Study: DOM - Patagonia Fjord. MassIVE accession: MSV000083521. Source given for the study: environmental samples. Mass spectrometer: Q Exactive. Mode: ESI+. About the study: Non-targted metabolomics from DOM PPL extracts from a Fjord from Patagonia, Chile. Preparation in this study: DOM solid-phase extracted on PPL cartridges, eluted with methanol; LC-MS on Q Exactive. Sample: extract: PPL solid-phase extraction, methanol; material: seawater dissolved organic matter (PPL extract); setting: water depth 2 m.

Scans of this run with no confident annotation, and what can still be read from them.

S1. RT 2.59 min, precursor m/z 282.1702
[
	84.0807/14 C5H10N+
	86.0965/29 C5H12N+
	88.0394/81 C3H6NO2+
	89.0426/37
	120.0808/18 C8H10N+
	190.0851/11
	191.0696/12
	196.1261/21
	208.1333/17 C12H18NO2+ loss of C3H6O2
	209.0805/11 C11H13O4+ loss of C4H11N
	218.1173/14 C13H16NO2+ loss of C2H8O2
	222.1482/29 C13H20NO2+ loss of C2H4O2
	236.0913/15
	236.1647/16 C14H22NO2+ loss of CH2O2
	246.0760/17
	246.1097/15
	246.1337/10
	264.0869/37
	264.1244/36
	264.1599/60 C15H22NO3+ loss of H2O
	265.1194/19
	282.1706/999 C15H24NO4+ (precursor)
]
C15H24NO4+; most likely C15H23NO4 as [M+H]+. No structure assigned. Estimated probability 0.81.

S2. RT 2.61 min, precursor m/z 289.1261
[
	86.0965/12
	88.0758/14
	93.0700/9 C7H9+
	95.0491/9 C6H7O+
	99.0440/12 C5H7O2+
	107.0858/10 C8H11+
	109.0647/10 C7H9O+
	135.0804/9 C9H11O+
	137.1073/18
	155.1179/94
	157.0836/161 C6H14NaO3+
	163.0869/12
	181.0982/13
	227.0821/14
	231.0840/189 C8H16NaO6+ loss of C3H6O
	243.1129/18
	245.1300/10
	245.1613/10
	271.0718/85
	271.1069/20
	271.1397/10
	289.1247/999 C11H22NaO7+ (precursor)
]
C11H22NaO7+; most likely C11H22O7 as [M+Na]+. No structure assigned. Another ion of the same compound would help confirm this. Estimated probability 0.83.

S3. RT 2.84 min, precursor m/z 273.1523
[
	81.0701/26
	83.0494/28
	86.0966/28
	91.0543/65 C7H7+
	93.0700/999 C7H9+
	95.0492/78 C6H7O+
	95.0856/22
	99.0441/260 C5H7O2+
	105.0700/62 C8H9+
	107.0856/29
	109.0649/180 C7H9O+
	109.1012/51 C8H13+
	123.0805/20
	127.0754/40 C7H11O2+
	133.1012/478
	135.0804/48 C9H11O+
	151.1118/188 C10H15O+
	153.0911/32
	169.1224/137 C10H17O2+
	211.1329/184 C12H19O3+ loss of C2H6S
]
Ion formula probably C14H25O3S+. Estimated probability 0.76.

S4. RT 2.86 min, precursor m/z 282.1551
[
	86.0966/97 C5H12N+
	87.0442/47 C4H7O2+
	88.0395/999 C3H6NO2+
	89.0599/872 C4H9O2+
	120.0810/75 C8H10N+
	133.0860/585
	151.0967/58 C6H15O4+
	177.1126/85 C8H17O4+
	182.1540/174
	195.1239/41
	218.0809/37
	222.1489/46
	236.0918/45
	236.1274/36
	239.1492/549 C10H23O6+ loss of HNCO
	246.0768/38
	246.1111/45
	264.0875/109
	264.1243/143
	264.1609/71
	264.1967/35
	265.1187/39
]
Likely NC(=O)OCCOCCOCCOCCOCCO (C11H23NO7, [M+H]+). Class: Carboxylic acids and derivatives. Estimated probability 0.71.
Structure candidates for C11H23NO7 [M+H]+, most likely first: NC(=O)OCCOCCOCCOCCOCCO (71%); something else (29%)

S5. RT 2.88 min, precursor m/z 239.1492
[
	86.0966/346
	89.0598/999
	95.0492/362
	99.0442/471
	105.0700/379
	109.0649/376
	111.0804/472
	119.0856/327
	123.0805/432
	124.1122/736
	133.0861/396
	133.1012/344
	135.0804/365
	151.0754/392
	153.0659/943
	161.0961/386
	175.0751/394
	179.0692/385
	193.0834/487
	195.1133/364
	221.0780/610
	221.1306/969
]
Small ions: 153.0659 C7H9N2O2+, 124.1122 C8H14N+, 89.0598 C4H9O2+, 86.0966 C5H12N+.

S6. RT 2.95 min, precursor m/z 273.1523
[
	81.0701/30
	83.0493/24
	91.0543/66 C7H7+
	93.0699/999 C7H9+
	95.0491/185 C6H7O+
	95.0855/23
	99.0441/380 C5H7O2+
	105.0699/67 C8H9+
	107.0856/30
	109.0648/212 C7H9O+
	109.1012/48 C8H13+
	127.0753/39
	133.1012/521
	135.0804/64 C9H11O+
	151.1118/236 C10H15O+
	153.0910/116 C9H13O2+
	169.1223/198 C10H17O2+
	193.1222/23
	211.1329/236 C12H19O3+ loss of C2H6S
	228.1789/22
	273.1538/62 C14H25O3S+ (precursor)
]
Ion formula probably C14H25O3S+. Estimated probability 0.76.

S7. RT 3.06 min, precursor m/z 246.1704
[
	86.0967/75
	95.0855/101 C7H11+
	97.0649/105 C6H9O+
	99.0441/148 C5H7O2+
	109.0649/117 C7H9O+
	111.0440/102 C6H7O2+
	123.0806/176
	125.0598/210 C7H9O2+
	137.0957/90 C9H13O+
	147.1043/91
	151.0755/204 C9H11O2+ loss of C3H13NO2
	155.0706/85
	165.0910/417 C10H13O2+ loss of C2H11NO2
	169.0863/108 C9H13O3+ loss of C3H11NO
	183.1017/999 C10H15O3+ loss of C2H9NO
	193.0861/225
	198.0694/129
	211.0967/572
	218.0805/91
	228.0663/87
	228.1376/98
	229.1078/175
]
Ion formula probably C12H24NO4+. Estimated probability 0.88.

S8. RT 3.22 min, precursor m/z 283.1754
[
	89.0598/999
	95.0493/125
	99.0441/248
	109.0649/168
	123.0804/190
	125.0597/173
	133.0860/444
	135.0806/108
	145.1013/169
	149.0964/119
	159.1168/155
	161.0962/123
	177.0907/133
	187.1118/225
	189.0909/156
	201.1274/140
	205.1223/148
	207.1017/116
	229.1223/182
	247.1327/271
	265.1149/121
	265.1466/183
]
Formula candidates: C12H27O7+ (score 0.25, explains 50%). Small ions: 89.0598 C4H9O2+.
